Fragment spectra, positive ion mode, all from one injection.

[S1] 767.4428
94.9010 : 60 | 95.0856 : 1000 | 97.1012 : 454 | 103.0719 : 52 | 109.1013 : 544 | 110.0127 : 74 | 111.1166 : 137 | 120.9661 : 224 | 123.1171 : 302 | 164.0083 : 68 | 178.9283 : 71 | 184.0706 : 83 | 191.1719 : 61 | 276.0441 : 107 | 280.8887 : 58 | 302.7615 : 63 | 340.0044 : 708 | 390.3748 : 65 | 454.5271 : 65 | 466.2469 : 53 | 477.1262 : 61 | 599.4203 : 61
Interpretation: Small ions: 109.1013 C8H13+, 97.1012 C7H13+, 95.0856 C7H11+. It comes off at 65.7 min.

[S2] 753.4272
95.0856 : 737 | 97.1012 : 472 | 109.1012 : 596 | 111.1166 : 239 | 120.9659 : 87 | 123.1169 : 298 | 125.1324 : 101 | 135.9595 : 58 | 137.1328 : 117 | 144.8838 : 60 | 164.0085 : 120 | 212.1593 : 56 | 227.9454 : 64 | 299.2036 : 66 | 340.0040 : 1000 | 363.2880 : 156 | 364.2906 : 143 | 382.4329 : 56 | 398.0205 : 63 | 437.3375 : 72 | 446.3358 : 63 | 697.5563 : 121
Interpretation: Small ions: 109.1012 C8H13+, 97.1012 C7H13+, 95.0856 C7H11+. It comes off at 65.8 min.

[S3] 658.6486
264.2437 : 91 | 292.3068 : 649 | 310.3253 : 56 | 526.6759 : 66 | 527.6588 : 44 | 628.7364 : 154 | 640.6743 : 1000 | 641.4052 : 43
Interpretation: Composition C44H84NO2+; not identified further. A better scan would help confirm this. Much of the strong signal is not assigned to this ion. It comes off at 65.9 min.

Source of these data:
Sample origin: Homo sapiens
Instrument: LTQ Orbitrap Velos
Study design: Primary human airway epithelial cells were infected with icMERS-CoV or mock-infected and collected over a time course (0 to 48 h) for lipidomics. The design allows comparison of infected versus mock cells at matched time points.
Preparation in this study: MPLEx chloroform/methanol extraction; lipid (organic) phase analysed by LC-MS/MS on LTQ Orbitrap Velos, positive mode, HSS T3 column.
Material: primary human airway epithelial cells
Time: 36 h
Method: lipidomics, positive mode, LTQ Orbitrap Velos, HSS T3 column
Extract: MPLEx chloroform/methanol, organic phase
Treatment: mock infection
Study: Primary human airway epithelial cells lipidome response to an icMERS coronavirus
